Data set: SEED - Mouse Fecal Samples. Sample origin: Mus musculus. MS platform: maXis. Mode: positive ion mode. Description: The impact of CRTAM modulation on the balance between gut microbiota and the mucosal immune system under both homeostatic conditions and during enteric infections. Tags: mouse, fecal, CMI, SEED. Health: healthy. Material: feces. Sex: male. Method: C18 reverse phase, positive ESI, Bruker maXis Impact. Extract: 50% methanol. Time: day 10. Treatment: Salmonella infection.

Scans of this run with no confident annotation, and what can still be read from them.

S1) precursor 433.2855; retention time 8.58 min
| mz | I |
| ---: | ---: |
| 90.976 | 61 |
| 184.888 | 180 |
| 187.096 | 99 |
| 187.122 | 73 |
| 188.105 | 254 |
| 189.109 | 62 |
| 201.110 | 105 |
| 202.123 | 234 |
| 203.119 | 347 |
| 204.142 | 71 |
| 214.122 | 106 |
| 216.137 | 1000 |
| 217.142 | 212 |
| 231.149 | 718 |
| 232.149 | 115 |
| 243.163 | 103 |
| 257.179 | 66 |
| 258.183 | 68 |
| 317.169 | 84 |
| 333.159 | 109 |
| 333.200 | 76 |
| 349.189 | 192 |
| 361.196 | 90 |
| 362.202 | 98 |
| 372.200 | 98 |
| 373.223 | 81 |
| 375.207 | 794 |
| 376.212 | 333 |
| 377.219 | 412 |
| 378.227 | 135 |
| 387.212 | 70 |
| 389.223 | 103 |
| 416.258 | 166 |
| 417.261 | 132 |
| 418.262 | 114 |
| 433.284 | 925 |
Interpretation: Composition C28H37N2O2+; not identified further. This scan alone may not settle the call.

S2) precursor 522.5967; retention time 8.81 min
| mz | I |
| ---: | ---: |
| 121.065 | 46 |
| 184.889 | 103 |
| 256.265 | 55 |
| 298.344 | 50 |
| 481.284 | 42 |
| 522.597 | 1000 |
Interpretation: Tentative composition C36H76N+.

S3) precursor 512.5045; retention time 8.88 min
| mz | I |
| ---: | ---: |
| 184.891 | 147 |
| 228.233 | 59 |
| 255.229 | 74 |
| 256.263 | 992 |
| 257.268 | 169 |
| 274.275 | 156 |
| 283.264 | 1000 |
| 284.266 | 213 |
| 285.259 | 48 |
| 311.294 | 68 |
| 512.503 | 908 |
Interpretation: Composition C32H66NO3+; not identified further. This scan alone may not settle the call.

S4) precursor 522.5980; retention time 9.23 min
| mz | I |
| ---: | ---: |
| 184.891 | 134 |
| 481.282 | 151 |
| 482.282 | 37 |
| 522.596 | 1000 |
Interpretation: Tentative composition C36H76N+.

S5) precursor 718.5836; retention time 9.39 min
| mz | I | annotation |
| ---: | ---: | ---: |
| 95.084 | 45 |  |
| 97.100 | 68 | C7H13+ |
| 109.101 | 49 | C8H13+ |
| 137.132 | 43 | C10H17+ |
| 184.075 | 68 | C12H10NO+ |
| 184.890 | 103 |  |
| 200.950 | 54 |  |
| 216.920 | 67 |  |
| 218.922 | 44 |  |
| 237.227 | 58 |  |
| 238.220 | 44 |  |
| 252.876 | 95 |  |
| 254.251 | 122 |  |
| 266.284 | 234 | C18H36N+ |
| 284.295 | 344 |  |
| 285.298 | 81 |  |
| 302.307 | 143 |  |
| 310.264 | 65 |  |
| 320.866 | 76 |  |
| 383.289 | 49 |  |
| 520.503 | 238 |  |
| 521.510 | 99 |  |
| 538.518 | 1000 | C34H68NO3+ |
| 539.526 | 423 |  |
| 540.530 | 121 |  |
| 556.531 | 421 |  |
| 557.535 | 183 |  |
| 558.534 | 47 |  |
Interpretation: Likely the lipid HexCer 34:0;O3 (C40H79NO9, [M+H]+).

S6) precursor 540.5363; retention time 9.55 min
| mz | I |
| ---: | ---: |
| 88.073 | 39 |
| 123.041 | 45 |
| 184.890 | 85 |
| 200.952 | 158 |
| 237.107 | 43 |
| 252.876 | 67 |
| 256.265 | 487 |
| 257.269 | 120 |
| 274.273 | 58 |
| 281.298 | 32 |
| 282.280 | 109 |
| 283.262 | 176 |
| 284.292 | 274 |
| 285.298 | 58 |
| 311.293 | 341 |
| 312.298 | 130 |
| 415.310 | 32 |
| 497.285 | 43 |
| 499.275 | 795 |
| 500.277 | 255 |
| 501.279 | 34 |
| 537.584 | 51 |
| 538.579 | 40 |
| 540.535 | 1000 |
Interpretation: Composition C34H70NO3+; not identified further. This scan alone may not settle the call.

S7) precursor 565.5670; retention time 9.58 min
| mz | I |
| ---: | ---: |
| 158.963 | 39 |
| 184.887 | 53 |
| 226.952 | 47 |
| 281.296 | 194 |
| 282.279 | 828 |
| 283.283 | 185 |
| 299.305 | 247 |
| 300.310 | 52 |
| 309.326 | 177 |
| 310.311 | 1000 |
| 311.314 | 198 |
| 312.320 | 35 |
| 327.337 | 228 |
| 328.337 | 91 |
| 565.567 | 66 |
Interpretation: Composition C36H73N2O2+; not identified further.

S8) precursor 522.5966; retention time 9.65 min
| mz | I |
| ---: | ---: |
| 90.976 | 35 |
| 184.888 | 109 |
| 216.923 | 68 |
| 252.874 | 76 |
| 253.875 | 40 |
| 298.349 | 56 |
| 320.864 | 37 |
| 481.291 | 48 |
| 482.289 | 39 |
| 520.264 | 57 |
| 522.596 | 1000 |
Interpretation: Reads as inorganic or metal-containing ion. This scan alone may not settle the call.

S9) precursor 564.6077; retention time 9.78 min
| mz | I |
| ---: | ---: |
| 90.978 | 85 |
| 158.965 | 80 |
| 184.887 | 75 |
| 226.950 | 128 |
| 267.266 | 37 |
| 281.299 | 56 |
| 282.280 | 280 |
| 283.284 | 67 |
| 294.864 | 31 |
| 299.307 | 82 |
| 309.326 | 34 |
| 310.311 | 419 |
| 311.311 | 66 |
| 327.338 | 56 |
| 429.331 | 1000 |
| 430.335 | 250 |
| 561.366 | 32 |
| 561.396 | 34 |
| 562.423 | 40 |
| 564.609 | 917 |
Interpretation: Reads as inorganic or metal-containing ion. This scan alone may not settle the call.

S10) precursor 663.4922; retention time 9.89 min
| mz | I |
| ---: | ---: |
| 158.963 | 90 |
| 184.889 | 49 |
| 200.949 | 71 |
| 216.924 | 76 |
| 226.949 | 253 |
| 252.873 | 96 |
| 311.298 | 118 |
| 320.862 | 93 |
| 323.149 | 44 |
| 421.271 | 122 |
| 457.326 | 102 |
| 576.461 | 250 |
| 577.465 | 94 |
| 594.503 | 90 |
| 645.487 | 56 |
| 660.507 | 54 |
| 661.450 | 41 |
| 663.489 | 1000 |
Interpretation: Composition C36H68N2NaO7+; not identified further. This scan alone may not settle the call.

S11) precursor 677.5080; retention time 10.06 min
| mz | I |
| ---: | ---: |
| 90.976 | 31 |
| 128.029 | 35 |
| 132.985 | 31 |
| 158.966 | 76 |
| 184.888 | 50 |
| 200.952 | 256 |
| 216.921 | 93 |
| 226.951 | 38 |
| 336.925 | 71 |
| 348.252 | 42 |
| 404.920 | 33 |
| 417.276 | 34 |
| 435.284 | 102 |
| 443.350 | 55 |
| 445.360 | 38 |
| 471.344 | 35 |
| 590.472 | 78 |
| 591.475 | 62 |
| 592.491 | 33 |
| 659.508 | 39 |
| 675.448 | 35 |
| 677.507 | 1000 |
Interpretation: Composition C37H70N2NaO7+; not identified further. This scan alone may not settle the call.

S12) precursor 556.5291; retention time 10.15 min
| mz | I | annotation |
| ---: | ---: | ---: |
| 81.070 | 39 |  |
| 83.087 | 35 |  |
| 90.976 | 63 |  |
| 95.085 | 72 | C7H11+ |
| 97.101 | 30 |  |
| 109.101 | 52 | C8H13+ |
| 158.964 | 112 |  |
| 216.921 | 102 |  |
| 219.210 | 35 |  |
| 226.950 | 138 |  |
| 237.221 | 65 | C16H29O+ |
| 240.268 | 31 |  |
| 254.248 | 185 | C16H32NO+ |
| 254.286 | 130 |  |
| 255.253 | 39 |  |
| 266.284 | 478 | C18H36N+ |
| 267.289 | 103 |  |
| 272.254 | 36 |  |
| 284.294 | 1000 | C18H38NO+ |
| 285.298 | 191 |  |
| 302.306 | 138 | C18H40NO2+ |
| 308.297 | 33 |  |
| 310.274 | 39 |  |
| 326.306 | 111 | C20H40NO2+ |
| 327.307 | 44 |  |
| 503.505 | 42 |  |
| 520.509 | 507 |  |
| 521.513 | 189 |  |
| 538.519 | 895 | C34H68NO3+ (H2O lost) |
| 539.522 | 524 |  |
| 540.523 | 49 |  |
| 552.639 | 31 |  |
| 553.291 | 34 |  |
| 553.634 | 126 |  |
| 556.532 | 83 | C34H70NO4+ (precursor) |
Interpretation: Likely the lipid Cer 34:0;O3 (C34H69NO4, [M+H]+).

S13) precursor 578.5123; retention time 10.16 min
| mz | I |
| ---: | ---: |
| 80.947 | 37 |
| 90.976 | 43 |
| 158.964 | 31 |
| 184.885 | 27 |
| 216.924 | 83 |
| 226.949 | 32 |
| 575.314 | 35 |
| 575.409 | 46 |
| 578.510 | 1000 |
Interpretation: Composition C34H69NNaO4+; not identified further. This ion alone may not settle the call.

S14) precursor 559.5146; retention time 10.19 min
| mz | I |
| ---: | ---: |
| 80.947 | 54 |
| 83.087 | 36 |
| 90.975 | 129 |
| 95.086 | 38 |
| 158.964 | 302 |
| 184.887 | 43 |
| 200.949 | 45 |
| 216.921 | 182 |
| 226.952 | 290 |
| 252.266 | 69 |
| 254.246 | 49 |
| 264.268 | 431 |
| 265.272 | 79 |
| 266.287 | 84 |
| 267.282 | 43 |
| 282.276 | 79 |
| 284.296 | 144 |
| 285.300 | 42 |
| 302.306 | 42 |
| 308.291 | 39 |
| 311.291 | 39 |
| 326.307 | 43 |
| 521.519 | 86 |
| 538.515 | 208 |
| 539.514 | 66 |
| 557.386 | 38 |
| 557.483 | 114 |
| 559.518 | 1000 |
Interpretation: Reads as inorganic or metal-containing ion.

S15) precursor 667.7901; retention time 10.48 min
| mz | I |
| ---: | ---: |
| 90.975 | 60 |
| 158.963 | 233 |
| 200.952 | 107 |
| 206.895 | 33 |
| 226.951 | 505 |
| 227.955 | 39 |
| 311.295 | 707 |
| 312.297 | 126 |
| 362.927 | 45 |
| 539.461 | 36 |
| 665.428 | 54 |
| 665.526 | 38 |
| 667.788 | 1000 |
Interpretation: Reads as inorganic or metal-containing ion.
